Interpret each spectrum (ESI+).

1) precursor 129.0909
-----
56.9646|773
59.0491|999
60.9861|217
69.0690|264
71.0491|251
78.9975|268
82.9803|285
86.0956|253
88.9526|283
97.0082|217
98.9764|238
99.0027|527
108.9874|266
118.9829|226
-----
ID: Mass differences fit C2H4O2 to 69.0690. Low-mass fragments fit 59.0491 C3H7O+. Formula: undetermined. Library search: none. RT = 864 s

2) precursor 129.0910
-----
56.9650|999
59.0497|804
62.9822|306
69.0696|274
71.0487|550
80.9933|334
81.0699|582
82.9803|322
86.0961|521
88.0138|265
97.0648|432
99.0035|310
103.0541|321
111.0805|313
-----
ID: Mass differences fit H2O to 111.0805, CH4O to 97.0648, C2H4O2 to 69.0696. Low-mass fragments fit 81.0699 C6H9+, 69.0696 C5H9+, 59.0497 C3H7O+. Formula: undetermined. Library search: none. RT = 865 s

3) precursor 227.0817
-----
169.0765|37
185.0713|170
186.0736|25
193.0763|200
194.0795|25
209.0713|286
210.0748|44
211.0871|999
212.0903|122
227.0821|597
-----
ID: The ion is C13H11N2O2+. RT = 870 s

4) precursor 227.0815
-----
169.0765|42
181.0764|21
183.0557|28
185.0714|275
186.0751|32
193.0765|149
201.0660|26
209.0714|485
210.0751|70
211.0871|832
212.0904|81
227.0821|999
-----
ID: C13H11N2O2+; most likely C13H10N2O2 as [M+H]+. No structure assigned. RT = 871 s

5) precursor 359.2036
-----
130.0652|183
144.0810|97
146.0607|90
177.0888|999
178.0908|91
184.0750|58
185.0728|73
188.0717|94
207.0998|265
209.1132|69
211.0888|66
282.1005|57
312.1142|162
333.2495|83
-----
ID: The ion is C14H27N6O5+. A better scan would help confirm this. RT = 871 s.
Ranked candidates for C14H28N6O6 [M+H-H2O]+: COCN(CO)c1nc(N(COC)COC)nc(N(COC)COC)n1 (0.30); other (0.70)
Annotated peaks: 130.0652 C9H8N+; 144.0810 C10H10N+; 146.0607 C9H8NO+; 177.0888 C7H9N6+ loss of C7H18O5; 188.0717 C11H10NO2+ loss of C3H17N5O3; 207.0998 C10H13N3O2+•; 209.1132 C7H17N2O5+ loss of C7H10N4

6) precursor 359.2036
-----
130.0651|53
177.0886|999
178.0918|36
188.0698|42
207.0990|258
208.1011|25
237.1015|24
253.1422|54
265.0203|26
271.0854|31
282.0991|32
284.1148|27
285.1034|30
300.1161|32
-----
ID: The ion is C14H27N6O5+. Likely class: Organonitrogen compounds. A better scan would help confirm this. RT = 873 s.
Ranked candidates for C14H28N6O6 [M+H-H2O]+: COCN(CO)c1nc(N(COC)COC)nc(N(COC)COC)n1 (0.30); other (0.70)
Annotated peaks: 130.0651 C9H8N+; 177.0886 C7H9N6+ loss of C7H18O5; 207.0990 C7H15N2O5+ loss of C7H12N4

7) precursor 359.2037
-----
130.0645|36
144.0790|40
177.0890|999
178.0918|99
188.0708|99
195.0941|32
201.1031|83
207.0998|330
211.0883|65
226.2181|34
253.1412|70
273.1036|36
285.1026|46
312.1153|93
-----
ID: The ion is C14H27N6O5+. A better scan would help confirm this. RT = 874 s.
Ranked candidates for C14H28N6O6 [M+H-H2O]+: COCN(CO)c1nc(N(COC)COC)nc(N(COC)COC)n1 (0.30); other (0.70)
Annotated peaks: 177.0890 C7H9N6+ loss of C7H18O5; 188.0708 C11H10NO2+ loss of C3H17N5O3; 201.1031 C12H13N2O+ loss of C2H14N4O4; 207.0998 C10H13N3O2+•; 253.1412 C10H17N6O2+ loss of C4H10O3

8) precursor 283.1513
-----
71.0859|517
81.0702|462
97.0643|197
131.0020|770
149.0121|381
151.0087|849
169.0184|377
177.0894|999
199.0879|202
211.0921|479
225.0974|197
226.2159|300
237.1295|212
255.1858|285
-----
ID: Low-mass fragments fit 81.0702 C6H9+, 71.0859 C5H11+. Formula: undetermined. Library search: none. RT = 874 s

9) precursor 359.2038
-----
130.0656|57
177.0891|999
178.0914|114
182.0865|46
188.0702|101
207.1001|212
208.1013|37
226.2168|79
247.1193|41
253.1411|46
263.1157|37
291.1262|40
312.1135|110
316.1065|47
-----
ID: The ion is C14H27N6O5+. Likely class: Organonitrogen compounds. A better scan would help confirm this. RT = 876 s.
Ranked candidates for C14H28N6O6 [M+H-H2O]+: COCN(CO)c1nc(N(COC)COC)nc(N(COC)COC)n1 (0.30); other (0.70)
Annotated peaks: 130.0656 C9H8N+; 177.0891 C7H9N6+ loss of C7H18O5; 188.0702 C11H10NO2+ loss of C3H17N5O3; 207.1001 C10H13N3O2+•; 247.1193 C12H15N4O2+ loss of C2H12N2O3; 253.1411 C10H17N6O2+ loss of C4H10O3

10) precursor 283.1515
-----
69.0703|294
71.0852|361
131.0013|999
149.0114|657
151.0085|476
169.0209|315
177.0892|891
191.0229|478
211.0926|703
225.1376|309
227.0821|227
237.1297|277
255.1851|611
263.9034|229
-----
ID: Low-mass fragments fit 71.0852 C5H11+, 69.0703 C5H9+. Formula: undetermined. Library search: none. RT = 876 s

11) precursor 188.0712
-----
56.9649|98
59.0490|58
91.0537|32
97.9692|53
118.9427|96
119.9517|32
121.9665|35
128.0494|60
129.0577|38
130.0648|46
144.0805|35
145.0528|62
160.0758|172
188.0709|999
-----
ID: The ion is C11H10NO2+. A better scan would help confirm this. RT = 879 s

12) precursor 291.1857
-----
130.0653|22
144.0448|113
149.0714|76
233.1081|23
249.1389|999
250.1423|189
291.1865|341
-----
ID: Ion formula probably C20H23N2+. RT = 880 s.
Annotated peaks: 249.1389 C17H17N2+ loss of C3H6; 291.1865 C20H23N2+ precursor

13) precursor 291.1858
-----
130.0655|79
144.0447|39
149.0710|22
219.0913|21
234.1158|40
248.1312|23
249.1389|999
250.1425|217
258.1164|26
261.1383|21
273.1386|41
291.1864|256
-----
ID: Ion formula probably C20H23N2+. RT = 884 s.
Annotated peaks: 130.0655 C9H8N+ loss of C11H15N; 249.1389 C17H17N2+ loss of C3H6; 291.1864 C20H23N2+ precursor

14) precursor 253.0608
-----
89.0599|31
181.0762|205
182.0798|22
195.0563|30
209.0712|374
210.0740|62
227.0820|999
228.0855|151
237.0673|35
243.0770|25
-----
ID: The ion is C14H9N2O3+. Another ion of the same compound would help confirm this. Much of the strong signal is not assigned to this ion. RT = 885 s

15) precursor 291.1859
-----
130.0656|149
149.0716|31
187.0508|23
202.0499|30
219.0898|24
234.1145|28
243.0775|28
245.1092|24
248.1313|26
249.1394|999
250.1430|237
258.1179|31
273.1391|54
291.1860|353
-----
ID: Ion formula probably C20H23N2+. RT = 885 s.
Annotated peaks: 130.0656 C9H8N+ loss of C11H15N; 249.1394 C17H17N2+ loss of C3H6; 291.1860 C20H23N2+ precursor

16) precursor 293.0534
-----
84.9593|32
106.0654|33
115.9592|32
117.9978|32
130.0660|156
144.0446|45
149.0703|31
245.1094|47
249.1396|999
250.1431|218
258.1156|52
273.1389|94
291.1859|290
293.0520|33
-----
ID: The ion is C14H10N2NaO4+. Another ion of the same compound would help confirm this. Much of the strong signal is not assigned to this ion. RT = 887 s

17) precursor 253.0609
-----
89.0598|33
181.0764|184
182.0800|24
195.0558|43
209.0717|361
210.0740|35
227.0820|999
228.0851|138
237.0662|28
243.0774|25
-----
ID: The ion is C14H9N2O3+. Another ion of the same compound would help confirm this. Much of the strong signal is not assigned to this ion. RT = 888 s

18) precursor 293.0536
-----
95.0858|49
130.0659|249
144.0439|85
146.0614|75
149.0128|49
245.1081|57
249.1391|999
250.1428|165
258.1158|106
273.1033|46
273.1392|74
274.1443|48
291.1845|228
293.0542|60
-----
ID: The ion is C14H10N2NaO4+. Another ion of the same compound would help confirm this. Much of the strong signal is not assigned to this ion. RT = 888 s

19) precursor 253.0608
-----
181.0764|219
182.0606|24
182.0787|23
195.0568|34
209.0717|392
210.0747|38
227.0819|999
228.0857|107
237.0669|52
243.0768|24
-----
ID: The ion is C14H9N2O3+. Another ion of the same compound would help confirm this. Much of the strong signal is not assigned to this ion. RT = 890 s

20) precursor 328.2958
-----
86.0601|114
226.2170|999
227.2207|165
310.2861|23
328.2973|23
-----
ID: C18H38N3O2+; most likely C18H37N3O2 as [M+H]+. No structure assigned. RT = 894 s.
Ranked candidates for C18H37N3O2 [M+H]+: CCCCCCCCCCCC(=O)NCCNCCNC(C)=O (in silico) (0.20); other (0.80)
Annotated peaks: 86.0601 C4H8NO+; 226.2170 C14H28NO+ loss of C4H10N2O; 328.2973 C18H38N3O2+ precursor

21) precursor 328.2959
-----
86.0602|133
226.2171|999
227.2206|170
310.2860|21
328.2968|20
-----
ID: C18H38N3O2+; most likely C18H37N3O2 as [M+H]+. No structure assigned. RT = 895 s.
Ranked candidates for C18H37N3O2 [M+H]+: CCCCCCCCCCCC(=O)NCCNCCNC(C)=O (in silico) (0.20); other (0.80)
Annotated peaks: 86.0602 C4H8NO+; 226.2171 C14H28NO+ loss of C4H10N2O; 328.2968 C18H38N3O2+ precursor

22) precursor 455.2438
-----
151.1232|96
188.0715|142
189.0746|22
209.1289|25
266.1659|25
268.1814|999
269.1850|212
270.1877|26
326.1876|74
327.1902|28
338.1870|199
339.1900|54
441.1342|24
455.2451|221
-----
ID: Ion formula probably C28H31N4O2+. RT = 896 s.
Annotated peaks: 151.1232 C9H15N2+; 188.0715 C11H10NO2+; 268.1814 C17H22N3+ loss of C11H9NO2; 326.1876 C19H24N3O2+ loss of C9H7N; 338.1870 C20H24N3O2+ loss of C8H7N; 455.2451 C28H31N4O2+ precursor

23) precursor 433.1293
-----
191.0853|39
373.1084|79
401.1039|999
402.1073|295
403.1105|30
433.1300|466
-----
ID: Mass differences fit CH4O to 401.1039. Ranked ion formulas (unconfirmed): C26H17N4O3+ (score 0.13, explains 71%). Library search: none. RT = 898 s

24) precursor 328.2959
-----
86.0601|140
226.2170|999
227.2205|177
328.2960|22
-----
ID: C18H38N3O2+; most likely C18H37N3O2 as [M+H]+. No structure assigned. RT = 899 s.
Ranked candidates for C18H37N3O2 [M+H]+: CCCCCCCCCCCC(=O)NCCNCCNC(C)=O (in silico) (0.20); other (0.80)
Annotated peaks: 86.0601 C4H8NO+; 226.2170 C14H28NO+ loss of C4H10N2O; 328.2960 C18H38N3O2+ precursor

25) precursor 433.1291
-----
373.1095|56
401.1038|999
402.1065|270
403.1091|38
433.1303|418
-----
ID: Mass differences fit CH4O to 401.1038. Ranked ion formulas (unconfirmed): C26H17N4O3+ (score 0.10, explains 71%). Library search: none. RT = 899 s

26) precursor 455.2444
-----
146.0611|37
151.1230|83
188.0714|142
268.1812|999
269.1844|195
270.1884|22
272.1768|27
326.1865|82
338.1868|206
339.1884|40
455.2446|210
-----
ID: Ion formula probably C28H31N4O2+. RT = 899 s.
Annotated peaks: 151.1230 C9H15N2+; 188.0714 C11H10NO2+; 268.1812 C17H22N3+ loss of C11H9NO2; 326.1865 C19H24N3O2+ loss of C9H7N; 338.1868 C20H24N3O2+ loss of C8H7N; 455.2446 C28H31N4O2+ precursor

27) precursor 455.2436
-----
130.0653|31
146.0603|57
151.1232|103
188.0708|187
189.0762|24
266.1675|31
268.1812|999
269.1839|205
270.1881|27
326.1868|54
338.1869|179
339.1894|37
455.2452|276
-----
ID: Ion formula probably C28H31N4O2+. RT = 901 s.
Annotated peaks: 146.0603 C9H8NO+; 151.1232 C9H15N2+; 188.0708 C11H10NO2+; 268.1812 C17H22N3+ loss of C11H9NO2; 326.1868 C19H24N3O2+ loss of C9H7N; 338.1869 C20H24N3O2+ loss of C8H7N; 455.2452 C28H31N4O2+ precursor

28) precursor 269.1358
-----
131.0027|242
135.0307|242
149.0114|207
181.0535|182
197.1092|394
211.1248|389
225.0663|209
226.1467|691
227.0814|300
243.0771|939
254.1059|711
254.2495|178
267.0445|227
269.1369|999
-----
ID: Likely calcium adduct ion: CaC12H25N2S+. RT = 907 s

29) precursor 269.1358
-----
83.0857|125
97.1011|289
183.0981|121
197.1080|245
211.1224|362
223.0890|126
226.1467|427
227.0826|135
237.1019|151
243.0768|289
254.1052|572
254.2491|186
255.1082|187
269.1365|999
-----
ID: Likely calcium adduct ion: CaC12H25N2S+. RT = 909 s

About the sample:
Organism: Pseudomonas fluorescens
MS platform: maXis
Preparation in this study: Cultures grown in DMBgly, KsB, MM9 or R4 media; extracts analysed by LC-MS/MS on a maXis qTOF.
Medium: DMBgly
Strain: Pf0-1 LK194 Gac+
Data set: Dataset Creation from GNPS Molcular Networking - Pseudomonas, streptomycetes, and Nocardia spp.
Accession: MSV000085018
